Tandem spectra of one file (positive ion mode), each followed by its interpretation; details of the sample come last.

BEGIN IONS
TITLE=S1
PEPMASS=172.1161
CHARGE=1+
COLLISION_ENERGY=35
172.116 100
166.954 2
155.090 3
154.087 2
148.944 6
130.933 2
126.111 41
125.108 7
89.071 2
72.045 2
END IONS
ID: Ion formula C8H15N2O2+; adduct and structure open. The selected precursor is its M+1 isotope peak. Observed at 502 s.

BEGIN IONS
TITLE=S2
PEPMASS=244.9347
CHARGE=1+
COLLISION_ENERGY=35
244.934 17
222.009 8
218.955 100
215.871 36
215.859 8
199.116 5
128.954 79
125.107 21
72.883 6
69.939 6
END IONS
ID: Likely inorganic or metal-containing ion. Observed at 518 s.

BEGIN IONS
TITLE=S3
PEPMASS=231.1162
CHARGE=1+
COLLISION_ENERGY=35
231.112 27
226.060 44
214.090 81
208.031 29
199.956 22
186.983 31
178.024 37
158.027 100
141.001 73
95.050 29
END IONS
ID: Losses from the precursor: NH3 to 214.090. Ranked ion formulas (unconfirmed): C10H19N2O2S+, score 0.67. If C10H19N2O2S+: fragment formulas: 214.090 C10H16NO2S+, 158.027 C6H8NO2S+, 95.050 C6H7O+. Observed at 503 s.

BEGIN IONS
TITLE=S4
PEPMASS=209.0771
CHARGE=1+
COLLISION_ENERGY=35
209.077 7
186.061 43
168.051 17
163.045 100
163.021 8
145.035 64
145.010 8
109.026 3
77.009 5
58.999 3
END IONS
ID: Probably not a sample metabolite as such: magnesium adduct ion, MgC8H13N2O3+. Observed at 499 s.

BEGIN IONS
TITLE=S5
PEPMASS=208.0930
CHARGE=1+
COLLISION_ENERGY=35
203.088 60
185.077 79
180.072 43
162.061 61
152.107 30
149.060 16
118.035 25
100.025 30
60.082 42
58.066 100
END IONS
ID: By mass alone: 152.107 C9H14NO+. Observed at 532 s.

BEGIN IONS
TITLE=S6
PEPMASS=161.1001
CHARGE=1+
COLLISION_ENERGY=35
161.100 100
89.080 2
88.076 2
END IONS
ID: Ion formula C7H14NO3+; adduct and structure open. The selected precursor is its M+1 isotope peak. Observed at 529 s.

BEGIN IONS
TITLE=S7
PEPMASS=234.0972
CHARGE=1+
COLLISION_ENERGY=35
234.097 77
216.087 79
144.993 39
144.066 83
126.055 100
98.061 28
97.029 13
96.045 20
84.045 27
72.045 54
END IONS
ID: Ion C9H16NO6+, likely [M+H]+ of C9H15NO6; structure open. Observed at 528 s.
Annotated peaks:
  72.045: C3H6NO+
  84.045: C4H6NO+
  96.045: C5H6NO+
  97.029: C5H5O2+
  98.061: C5H8NO+
  126.055: C6H8NO2+
  144.066: C6H10NO3+ loss of C3H6O3
  216.087: C9H14NO5+ loss of H2O
  234.097: C9H16NO6+ (precursor)
Possible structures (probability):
  0.14 Muramic acid, CC(OC1C(N)C(O)OC(CO)C1O)C(=O)O as [M+H-H2O]+
  0.09 CC(OC(C(N)C=O)C(O)C(O)CO)C(=O)O as [M+H-H2O]+
  0.06 CC(OC1C(N)C2OCC(O2)C1O)C(=O)O as [M+H]+
  0.71 something else

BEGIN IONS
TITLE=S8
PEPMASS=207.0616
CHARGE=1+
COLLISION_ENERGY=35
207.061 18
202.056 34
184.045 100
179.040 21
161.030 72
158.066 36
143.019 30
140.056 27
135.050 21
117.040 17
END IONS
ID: Probably not a sample metabolite as such: magnesium adduct ion, MgC8H11N2O3+. Observed at 508 s.

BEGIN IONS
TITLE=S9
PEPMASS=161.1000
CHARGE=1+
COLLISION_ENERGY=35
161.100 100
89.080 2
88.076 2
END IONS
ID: Ion formula C7H14NO3+; adduct and structure open. The selected precursor is its M+1 isotope peak. Observed at 540 s.

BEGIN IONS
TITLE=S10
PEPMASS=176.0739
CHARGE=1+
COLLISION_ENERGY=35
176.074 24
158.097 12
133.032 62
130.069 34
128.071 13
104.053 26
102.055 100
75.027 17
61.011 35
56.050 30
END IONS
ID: [M+H]+ of C7H13NO2S, probably 2-(ethenylamino)-4-methylsulfanylbutanoic acid, C=CNC(CCSC)C(=O)O. Likely class: Carboxylic acids and derivatives. Observed at 500 s.
Annotated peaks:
  56.050: C3H6N+
  61.011: C2H5S+
  75.027: C3H7S+
  102.055: C4H8NO2+ (*C(NC=C)C(=O)O)
  104.053: C4H10NS+ loss of C3H4O2
  128.071: C6H10NO2+ loss of CH4S
  130.069: C6H12NS+ loss of CH2O2
  133.032: C5H9O2S+ loss of C2H5N
  176.074: C7H14NO2S+ (precursor)
Possible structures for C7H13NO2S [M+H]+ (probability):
  0.80 2-(ethenylamino)-4-methylsulfanylbutanoic acid, C=CNC(CCSC)C(=O)O
  0.20 something else

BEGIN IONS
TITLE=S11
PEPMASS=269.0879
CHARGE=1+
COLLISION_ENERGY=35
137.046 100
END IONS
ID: Ion formula C10H13N4O5+; adduct and structure open. This scan alone may not settle the call. Observed at 499 s.
Annotated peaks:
  137.046: C5H5N4O+
Possible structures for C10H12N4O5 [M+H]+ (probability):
  0.13 Inosine, O=c1nc[nH]c2c1ncn2C1OC(CO)C(O)C1O
  0.06 Allopurinol riboside, OCC1OC(n2ncc3c(O)ncnc32)C(O)C1O
  0.81 something else

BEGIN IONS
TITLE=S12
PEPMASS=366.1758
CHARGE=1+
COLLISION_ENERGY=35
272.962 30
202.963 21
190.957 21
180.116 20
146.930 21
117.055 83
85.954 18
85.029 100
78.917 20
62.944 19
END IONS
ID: By mass alone: 117.055 C5H9O3+, 85.029 C4H5O2+. Ranked ion formulas (unconfirmed): C15H28NO9+, score 0.37. Observed at 522 s.

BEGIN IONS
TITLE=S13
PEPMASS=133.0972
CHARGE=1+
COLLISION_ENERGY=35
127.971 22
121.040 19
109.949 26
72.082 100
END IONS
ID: Ion C5H13N2O2+, likely [M+H]+ of C5H12N2O2; structure open. Observed at 529 s.
Annotated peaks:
  72.082: C4H10N+ loss of CH3NO2

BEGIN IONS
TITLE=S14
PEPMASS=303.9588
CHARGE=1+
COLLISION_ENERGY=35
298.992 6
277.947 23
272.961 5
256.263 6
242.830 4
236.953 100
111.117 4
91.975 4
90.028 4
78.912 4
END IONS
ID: Likely inorganic or metal-containing ion. Observed at 530 s.

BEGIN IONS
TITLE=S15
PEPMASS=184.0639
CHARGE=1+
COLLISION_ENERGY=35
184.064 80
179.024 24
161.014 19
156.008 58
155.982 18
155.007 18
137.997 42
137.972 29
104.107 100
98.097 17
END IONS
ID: Tentative composition C5H14NO4S+. The call may need more than this one scan. The spectrum may be mixed. Observed at 519 s.

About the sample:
Mass spectrometer: Q Exactive
Preparation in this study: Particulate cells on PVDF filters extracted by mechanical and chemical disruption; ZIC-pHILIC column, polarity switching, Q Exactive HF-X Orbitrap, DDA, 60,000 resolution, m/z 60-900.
Method: HILIC positive mode DDA
Run type: standard
Material: standard mix of compounds in water
Run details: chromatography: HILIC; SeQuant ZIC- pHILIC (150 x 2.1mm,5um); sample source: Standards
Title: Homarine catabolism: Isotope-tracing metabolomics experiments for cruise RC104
